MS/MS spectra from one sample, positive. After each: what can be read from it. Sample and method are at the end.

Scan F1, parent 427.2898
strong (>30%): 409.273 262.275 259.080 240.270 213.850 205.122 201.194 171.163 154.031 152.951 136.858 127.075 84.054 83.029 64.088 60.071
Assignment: Ion formula C20H43O9+; adduct and structure open. A better scan would help confirm this. Retention time: 297 s.

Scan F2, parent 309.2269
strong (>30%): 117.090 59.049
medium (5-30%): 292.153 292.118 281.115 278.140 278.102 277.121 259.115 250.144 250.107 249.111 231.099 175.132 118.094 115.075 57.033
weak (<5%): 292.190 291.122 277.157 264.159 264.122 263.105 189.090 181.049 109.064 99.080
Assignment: Likely PPG (5), CC(O)COC(C)COC(C)COC(C)COC(C)CO or a close isomer (C15H32O6, [M+H]+). Likely class: Organooxygen compounds. (p = 0.75). Retention time: 297 s.
Assigned peaks: 57.033: C3H5O+; 59.049: C3H7O+; 99.080: C6H11O+; 109.064: C7H9O+; 115.075: C6H11O2+ loss of C9H22O4; 117.090: C6H13O2+ loss of C9H20O4; 175.132: C9H19O3+ loss of C6H14O3
Structure candidates for C15H32O6 [M+H]+, most likely first: PPG (5), CC(O)COC(C)COC(C)COC(C)COC(C)CO (0.43); CC(O)COC(C)COCC(C)OCC(C)OCC(C)O (0.11); CC(O)COCC(C)OC(C)COCC(C)OC(C)CO (0.03); other (0.43)

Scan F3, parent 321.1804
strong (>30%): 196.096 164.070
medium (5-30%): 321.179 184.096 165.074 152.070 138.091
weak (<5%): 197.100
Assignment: Ion formula C17H25N2O4+; adduct and structure open. A better scan would help confirm this. (p = 0.93). Retention time: 311 s.
Assigned peaks: 138.091: C8H12NO+ loss of C9H13NO3; 152.070: C8H10NO2+ loss of C9H15NO2; 164.070: C9H10NO2+ loss of C8H15NO2; 184.096: C9H14NO3+ loss of C8H11NO; 196.096: C10H14NO3+ loss of C7H11NO; 321.179: C17H25N2O4+ precursor

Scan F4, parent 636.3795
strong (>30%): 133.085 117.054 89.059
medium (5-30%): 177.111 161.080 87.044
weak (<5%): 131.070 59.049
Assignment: [M+NH4]+ of C27H54O15, probably COC(=O)COCCOCCOCCOCCOCCOCCOCCOCCOCCOCCOCCOCCO. (p = 0.74). Retention time: 285 s.
Assigned peaks: 59.049: C3H7O+; 87.044: C4H7O2+; 89.059: C4H9O2+ (*CCOCCO); 117.054: C5H9O3+; 131.070: C6H11O3+; 133.085: C6H13O3+ (*CCOCCOCCO); 161.080: C7H13O4+; 177.111: C8H17O4+ (*CCOCCOCCOCCO)
Structure candidates for C27H54O15 [M+NH4]+, most likely first: COC(=O)COCCOCCOCCOCCOCCOCCOCCOCCOCCOCCOCCOCCO (0.74); O=C(O)CCOCCOCCOCCOCCOCCOCCOCCOCCOCCOCCOCCOCCO (0.06); other (0.20)

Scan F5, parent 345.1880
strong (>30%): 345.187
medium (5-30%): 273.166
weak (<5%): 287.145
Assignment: Best ion formula, uncertain: C15H30NaO7+. (p = 0.52). Retention time: 303 s.
Assigned peaks: 273.166: C12H26NaO5+ loss of C3H4O2; 287.145: C12H24NaO6+ loss of C3H6O; 345.187: C15H30NaO7+ precursor

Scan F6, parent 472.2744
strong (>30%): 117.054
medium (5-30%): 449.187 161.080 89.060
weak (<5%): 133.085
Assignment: Best ion formula, uncertain: C20H42NO11+. A better scan would help confirm this. (p = 0.69). Retention time: 285 s.
Assigned peaks: 89.060: C4H9O2+; 117.054: C5H9O3+; 133.085: C6H13O3+; 161.080: C7H13O4+
Structure candidates for C20H38O11 [M+NH4]+, most likely first: COCC(OC)C(OC1OC(COC)C(OC)C(OC)C1OC)C(OC)C(C=O)OC (0.10); CCOC1OC(OC)C(OC)C(OC)C1OC1OC(COC)C(OC)C(OC)C1OC (0.05); COCC(=O)C(OC1OC(COC)C(OC)C(OC)C1OC)C(OC)C(COC)OC (0.03); Methyl cellulose, COCC1OC(OC2C(COC)OC(OC)C(OC)C2OC)C(OC)C(OC)C1OC (0.03); other (0.79)

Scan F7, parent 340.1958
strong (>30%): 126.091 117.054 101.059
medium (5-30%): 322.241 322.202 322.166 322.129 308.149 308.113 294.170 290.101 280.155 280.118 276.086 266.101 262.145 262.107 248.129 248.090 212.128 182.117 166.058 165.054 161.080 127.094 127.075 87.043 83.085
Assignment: Best ion formula, uncertain: C14H30NO8+. Another ion of the same compound would help confirm this. (p = 0.67). Retention time: 301 s.
Assigned peaks: 83.085: C6H11+; 87.043: C4H7O2+; 101.059: C5H9O2+; 117.054: C5H9O3+; 127.075: C7H11O2+; 161.080: C7H13O4+ loss of C7H17NO4; 165.054: C9H9O3+ loss of C5H21NO5; 182.117: C10H16NO2+ loss of C4H14O6

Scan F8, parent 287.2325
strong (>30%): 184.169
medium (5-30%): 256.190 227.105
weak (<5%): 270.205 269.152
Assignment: Best ion formula, uncertain: C15H31N2O3+. (p = 0.67). Retention time: 291 s.
Assigned peaks: 184.169: C11H22NO+ loss of C4H9NO2; 256.190: C14H26NO3+ loss of CH5N; 270.205: C15H28NO3+ loss of NH3
Structure candidates for C15H30N2O3 [M+H]+, most likely first: carboxymethyl-dimethyl-[3-(octanoylamino)propyl]azanium, CCCCCCCC(=O)NCCC[N+](C)(C)CC(=O)[O-] (0.49); other (0.51)

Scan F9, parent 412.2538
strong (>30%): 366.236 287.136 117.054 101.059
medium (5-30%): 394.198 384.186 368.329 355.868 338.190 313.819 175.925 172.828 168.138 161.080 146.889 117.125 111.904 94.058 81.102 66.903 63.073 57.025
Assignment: Low-mass fragments fit 168.138 C10H18NO+, 161.080 C7H13O4+, 117.054 C5H9O3+, 101.059 C5H9O2+. Retention time: 312 s.

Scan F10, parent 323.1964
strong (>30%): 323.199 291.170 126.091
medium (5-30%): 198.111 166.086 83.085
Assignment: Losses from the precursor: CH4O to 291.170. Candidate ion formulas, none certain: C17H27N2O4+ (64% of fragment height). If C17H27N2O4+: main product ions: 291.170 C16H23N2O3+, 198.111 C10H16NO3+, 166.086 C9H12NO2+, 126.091 C7H12NO+, 83.085 C6H11+. Retention time: 308 s.

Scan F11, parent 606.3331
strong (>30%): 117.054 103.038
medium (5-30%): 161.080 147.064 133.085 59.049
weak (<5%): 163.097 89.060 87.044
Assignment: [M+NH4]+ of C25H48O15, probably COC(=O)COCCOCCOCCOCCOCCOCCOCCOCCOCCOCCOCC(=O)O. Likely class: Carboxylic acids and derivatives. (p = 0.71). Retention time: 282 s.
Assigned peaks: 59.049: C3H7O+; 87.044: C4H7O2+; 89.060: C4H9O2+; 103.038: C4H7O3+; 117.054: C5H9O3+ (*CCOCC(=O)OC); 133.085: C6H13O3+; 147.064: C6H11O4+; 161.080: C7H13O4+ (*CCOCCOCC(=O)OC); 163.097: C7H15O4+ (*CCOCCOCC(=O)OC)
Structure candidates for C25H48O15 [M+NH4]+, most likely first: COC(=O)COCCOCCOCCOCCOCCOCCOCCOCCOCCOCCOCC(=O)O (0.71); other (0.29)

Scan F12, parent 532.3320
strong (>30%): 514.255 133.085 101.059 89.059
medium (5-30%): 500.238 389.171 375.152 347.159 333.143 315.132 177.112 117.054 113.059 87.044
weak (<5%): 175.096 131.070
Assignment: [M+NH4]+ of C23H46O12; best candidate, uncertain: CCOC(=O)CCOCCOCCOCCOCCOCCOCCOCCOCCOCCO. Likely class: Carboxylic acids and derivatives. (p = 0.64). Retention time: 299 s.
Assigned peaks: 87.044: C4H7O2+; 89.059: C4H9O2+; 101.059: C5H9O2+; 113.059: C6H9O2+; 117.054: C5H9O3+; 131.070: C6H11O3+; 133.085: C6H13O3+; 175.096: C8H15O4+; 177.112: C8H17O4+
Structure candidates for C23H46O12 [M+NH4]+, most likely first: CCOC(=O)CCOCCOCCOCCOCCOCCOCCOCCOCCOCCO (0.64); OCCOCCOCCOCCOCCOCCOCCOCCOCCOCCOCC1CO1 (0.03); other (0.33)

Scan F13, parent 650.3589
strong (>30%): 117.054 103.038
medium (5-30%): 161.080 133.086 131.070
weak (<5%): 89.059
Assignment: [M+NH4]+ of C27H52O16, probably COC(=O)COCCOCCOCCOCCOCCOCCOCCOCCOCCOCCOCCOCC(=O)O. (p = 0.70). Retention time: 290 s.
Assigned peaks: 89.059: C4H9O2+; 103.038: C4H7O3+; 117.054: C5H9O3+ (*CCOCC(=O)OC); 131.070: C6H11O3+; 133.086: C6H13O3+; 161.080: C7H13O4+ (*CCOCCOCC(=O)OC)
Structure candidates for C27H52O16 [M+NH4]+, most likely first: COC(=O)COCCOCCOCCOCCOCCOCCOCCOCCOCCOCCOCCOCC(=O)O (0.70); other (0.30)

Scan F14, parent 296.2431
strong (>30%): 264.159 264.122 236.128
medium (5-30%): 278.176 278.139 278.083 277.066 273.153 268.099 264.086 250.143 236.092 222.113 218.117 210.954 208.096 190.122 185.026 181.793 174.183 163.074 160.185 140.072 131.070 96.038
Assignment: Ion formula C14H34NO5+; adduct and structure open. A better scan would help confirm this. Retention time: 307 s.

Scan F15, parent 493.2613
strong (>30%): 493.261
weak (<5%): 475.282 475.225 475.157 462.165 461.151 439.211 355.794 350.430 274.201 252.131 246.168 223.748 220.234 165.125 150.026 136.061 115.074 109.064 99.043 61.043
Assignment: Best ion formula, uncertain: C21H42NaO11+. Another ion of the same compound would help confirm this. Retention time: 291 s.

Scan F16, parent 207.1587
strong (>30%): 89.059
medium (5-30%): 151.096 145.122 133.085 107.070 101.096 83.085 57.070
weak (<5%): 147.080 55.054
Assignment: [M+H]+ of C10H22O4; best candidate, uncertain: Triethylene glycol monobutyl ether, CCCCOCCOCCOCCO. (p = 0.64). Retention time: 287 s.
Assigned peaks: 55.054: C4H7+ loss of C6H16O4; 57.070: C4H9+ loss of C6H14O4; 83.085: C6H11+ loss of C4H12O4; 89.059: C4H9O2+ loss of C6H14O2; 101.096: C6H13O+ loss of C4H10O3; 107.070: C4H11O3+ loss of C6H12O; 133.085: C6H13O3+ loss of C4H10O; 145.122: C8H17O2+ loss of C2H6O2; 151.096: C6H15O4+ loss of C4H8
Structure candidates for C10H22O4 [M+H]+, most likely first: Triethylene glycol monobutyl ether, CCCCOCCOCCOCCO (0.64); other (0.36)

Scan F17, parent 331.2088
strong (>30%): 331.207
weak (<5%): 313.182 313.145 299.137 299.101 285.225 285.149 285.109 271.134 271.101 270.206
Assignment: Ion formula C15H32NaO6+; adduct and structure open. Another ion of the same compound would help confirm this. Retention time: 310 s.

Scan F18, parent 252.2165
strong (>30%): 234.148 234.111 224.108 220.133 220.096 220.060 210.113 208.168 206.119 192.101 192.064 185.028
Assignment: Ion formula C12H30NO4+; adduct and structure open. A better scan would help confirm this. Retention time: 288 s.

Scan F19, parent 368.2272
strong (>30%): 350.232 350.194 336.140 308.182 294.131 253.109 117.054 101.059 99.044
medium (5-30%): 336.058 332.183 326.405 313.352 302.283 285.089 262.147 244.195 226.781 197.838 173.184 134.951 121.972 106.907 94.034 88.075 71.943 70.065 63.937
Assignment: Low-mass fragments fit 117.054 C5H9O3+, 101.059 C5H9O2+, 99.044 C5H7O2+, 88.075 C4H10NO+, 70.065 C4H8N+. Retention time: 301 s.

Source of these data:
Source given for the study: environmental samples
MS platform: LTQ Orbitrap Elite
Latitude and longitude as deposited: 32.54 N, 117.13 W
Method: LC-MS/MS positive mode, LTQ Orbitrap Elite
Site: Border Field
Material: seawater or river water
Setting: surf zone
Extract: PPL solid-phase extraction
Title: IB2020 Ocean-Air transport Non-targted MS/MS pos mode (partial)
